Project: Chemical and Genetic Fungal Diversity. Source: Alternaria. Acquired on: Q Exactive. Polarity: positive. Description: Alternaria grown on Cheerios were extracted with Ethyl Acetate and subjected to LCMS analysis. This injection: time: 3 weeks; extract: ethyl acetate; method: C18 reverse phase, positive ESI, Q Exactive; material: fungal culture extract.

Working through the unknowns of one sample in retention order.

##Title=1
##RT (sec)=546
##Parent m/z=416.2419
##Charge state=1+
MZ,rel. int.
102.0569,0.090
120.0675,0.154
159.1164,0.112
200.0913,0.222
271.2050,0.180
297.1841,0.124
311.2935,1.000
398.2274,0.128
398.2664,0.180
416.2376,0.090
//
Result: Best ion formula, uncertain: C24H34NO5+. Much of the strong signal is not assigned to this ion.

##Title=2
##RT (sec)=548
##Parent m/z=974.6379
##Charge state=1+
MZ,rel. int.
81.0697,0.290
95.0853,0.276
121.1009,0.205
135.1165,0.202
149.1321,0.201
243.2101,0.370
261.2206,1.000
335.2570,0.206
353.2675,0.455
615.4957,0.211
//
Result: Fragments with one fitting formula: 149.1321 C11H17+, 135.1165 C10H15+, 95.0853 C7H11+, 81.0697 C6H9+. Formula: undetermined. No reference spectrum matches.

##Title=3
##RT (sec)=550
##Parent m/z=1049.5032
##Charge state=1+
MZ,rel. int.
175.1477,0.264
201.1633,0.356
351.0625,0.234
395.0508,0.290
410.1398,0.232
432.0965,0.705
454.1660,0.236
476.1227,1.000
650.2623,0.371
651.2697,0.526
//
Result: Formula: undetermined. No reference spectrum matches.

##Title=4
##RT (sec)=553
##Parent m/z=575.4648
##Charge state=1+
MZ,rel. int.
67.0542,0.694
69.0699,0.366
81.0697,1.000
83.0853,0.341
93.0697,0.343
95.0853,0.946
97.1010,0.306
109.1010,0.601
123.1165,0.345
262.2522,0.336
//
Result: Best ion formula, uncertain: C36H63O5+.
Assigned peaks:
67.0542 C5H7+
69.0699 C5H9+
81.0697 C6H9+
83.0853 C6H11+
93.0697 C7H9+
95.0853 C7H11+
97.1010 C7H13+
109.1010 C8H13+
123.1165 C9H15+

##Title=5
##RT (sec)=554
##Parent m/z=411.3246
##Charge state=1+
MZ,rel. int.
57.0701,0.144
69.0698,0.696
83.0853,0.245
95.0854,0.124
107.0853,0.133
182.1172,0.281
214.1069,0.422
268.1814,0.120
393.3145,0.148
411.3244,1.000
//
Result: Ion formula C28H43O2+; adduct and structure open. Class: Steroids and steroid derivatives. This scan alone may not settle the call.
Assigned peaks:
57.0701 C4H9+
69.0698 C5H9+
83.0853 C6H11+
95.0854 C7H11+
107.0853 C8H11+
268.1814 C19H24O+•
393.3145 C28H41O+ (loss of H2O)
411.3244 C28H43O2+ precursor
Chance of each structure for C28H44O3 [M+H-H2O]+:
Ergosterol peroxide, CC(C)C(C)C=CC(C)C1CCC2C1(C)CCC1C23C=CC2(CC(O)CCC12C)OO3 (0.08)
CC(C)C(C)C=CC(C)C1CCC2C(=CC3OOCC4=C3CC(O)CC4)CCCC21C (0.04)
none of these (0.88)

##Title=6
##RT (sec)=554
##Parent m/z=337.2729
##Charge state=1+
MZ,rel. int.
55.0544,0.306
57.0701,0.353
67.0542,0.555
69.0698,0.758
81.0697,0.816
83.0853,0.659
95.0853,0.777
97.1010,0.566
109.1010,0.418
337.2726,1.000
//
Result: A weak lead: MG 18:2, C21H38O4, [M+H-H2O]+.
Assigned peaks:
55.0544 C4H7+
57.0701 C4H9+
67.0542 C5H7+
69.0698 C5H9+
81.0697 C6H9+
83.0853 C6H11+
95.0853 C7H11+
97.1010 C7H13+
109.1010 C8H13+
337.2726 C21H37O3+ precursor

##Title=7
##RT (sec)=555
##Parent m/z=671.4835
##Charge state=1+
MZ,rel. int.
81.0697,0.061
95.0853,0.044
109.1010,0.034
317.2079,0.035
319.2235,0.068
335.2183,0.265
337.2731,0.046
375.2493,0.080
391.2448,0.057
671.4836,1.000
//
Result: Best ion formula, uncertain: C39H68NaO7+.
Assigned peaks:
81.0697 C6H9+
95.0853 C7H11+
109.1010 C8H13+
317.2079 C18H30NaO3+
319.2235 C18H32NaO3+
335.2183 C18H32NaO4+
337.2731 C21H37O3+
375.2493 C21H36NaO4+
391.2448 C21H36NaO5+
671.4836 C39H68NaO7+ precursor

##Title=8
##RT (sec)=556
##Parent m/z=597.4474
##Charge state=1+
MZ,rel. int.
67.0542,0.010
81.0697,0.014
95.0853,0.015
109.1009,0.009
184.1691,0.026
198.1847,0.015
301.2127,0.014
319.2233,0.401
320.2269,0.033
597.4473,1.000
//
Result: Best ion formula, uncertain: C36H62NaO5+.
Assigned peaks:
319.2233 C18H32NaO3+
597.4473 C36H62NaO5+ precursor
Chance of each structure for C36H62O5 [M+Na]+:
CCC=CCC=CCC(O)CCCCCCCCC(=O)OC(CC=CCC=CCC)CCCCCCCCC(=O)O (0.10)
CCC=CCCC(O)CC=CCCCCCCCC(=O)OC(CC=CCCCCCCCC(=O)O)CCC=CCC (0.05)
none of these (0.85)

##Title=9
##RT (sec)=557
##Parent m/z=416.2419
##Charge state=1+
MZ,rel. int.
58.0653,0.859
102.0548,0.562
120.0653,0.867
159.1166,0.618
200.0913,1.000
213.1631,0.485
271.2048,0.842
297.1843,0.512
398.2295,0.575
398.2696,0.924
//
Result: Ion C24H34NO5+, likely [M+H]+ of C24H33NO5; structure open.
Assigned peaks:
58.0653 C3H8N+
102.0548 C4H8NO2+
120.0653 C4H10NO3+
159.1166 C12H15+
200.0913 C9H14NO4+
213.1631 C16H21+
271.2048 C19H27O+ (loss of C5H7NO4)
297.1843 C20H25O2+ (loss of C4H9NO3)

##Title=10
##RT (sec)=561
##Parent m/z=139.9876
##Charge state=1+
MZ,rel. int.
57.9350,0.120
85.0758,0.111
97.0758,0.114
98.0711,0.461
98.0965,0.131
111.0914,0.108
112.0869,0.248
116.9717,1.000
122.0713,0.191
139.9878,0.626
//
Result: Formula: undetermined. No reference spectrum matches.

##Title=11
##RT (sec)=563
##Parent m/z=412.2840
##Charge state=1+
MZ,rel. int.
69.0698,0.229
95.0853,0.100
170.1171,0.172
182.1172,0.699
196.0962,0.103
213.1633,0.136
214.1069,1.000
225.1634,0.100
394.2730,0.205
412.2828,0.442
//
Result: Ion formula C26H38NO3+; adduct and structure open.
Assigned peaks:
69.0698 C5H9+
95.0853 C7H11+
170.1171 C9H16NO2+
182.1172 C10H16NO2+
196.0962 C10H14NO3+
213.1633 C16H21+ (loss of C10H17NO3)
225.1634 C17H21+ (loss of C9H17NO3)
394.2730 C26H36NO2+ (loss of H2O)
412.2828 C26H38NO3+ precursor

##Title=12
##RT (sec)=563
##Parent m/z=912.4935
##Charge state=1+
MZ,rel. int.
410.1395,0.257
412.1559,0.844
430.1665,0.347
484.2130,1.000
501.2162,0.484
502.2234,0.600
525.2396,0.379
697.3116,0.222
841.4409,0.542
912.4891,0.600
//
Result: Formula: undetermined. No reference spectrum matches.

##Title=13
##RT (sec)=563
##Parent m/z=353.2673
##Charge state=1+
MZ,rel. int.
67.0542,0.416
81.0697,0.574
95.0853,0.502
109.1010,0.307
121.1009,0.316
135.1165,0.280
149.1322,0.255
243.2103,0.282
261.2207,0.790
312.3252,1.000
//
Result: Ion formula C21H37O4+; adduct and structure open.
Assigned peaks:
67.0542 C5H7+
81.0697 C6H9+
95.0853 C7H11+
109.1010 C8H13+
135.1165 C10H15+
149.1322 C11H17+
243.2103 C18H27+ (loss of C3H10O4)
261.2207 C18H29O+ (loss of C3H8O3)

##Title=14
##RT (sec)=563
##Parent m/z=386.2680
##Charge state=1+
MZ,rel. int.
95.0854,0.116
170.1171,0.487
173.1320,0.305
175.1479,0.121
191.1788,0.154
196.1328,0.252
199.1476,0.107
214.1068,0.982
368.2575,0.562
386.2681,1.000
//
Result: Ion C24H36NO3+, likely [M+H]+ of C24H35NO3; structure open.
Assigned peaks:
95.0854 C7H11+
170.1171 C9H16NO2+
173.1320 C13H17+
175.1479 C13H19+
191.1788 C14H23+ (loss of C10H13NO3)
196.1328 C11H18NO2+ (loss of C13H18O)
199.1476 C15H19+ (loss of C9H17NO3)
368.2575 C24H34NO2+ (loss of H2O)
386.2681 C24H36NO3+ precursor

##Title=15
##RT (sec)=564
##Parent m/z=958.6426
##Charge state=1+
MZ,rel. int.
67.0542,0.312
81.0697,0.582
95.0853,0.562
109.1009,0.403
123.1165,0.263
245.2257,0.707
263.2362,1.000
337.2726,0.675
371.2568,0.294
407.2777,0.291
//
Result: Fragments with one fitting formula: 123.1165 C9H15+, 109.1009 C8H13+, 95.0853 C7H11+, 81.0697 C6H9+, 67.0542 C5H7+. Formula: undetermined. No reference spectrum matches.
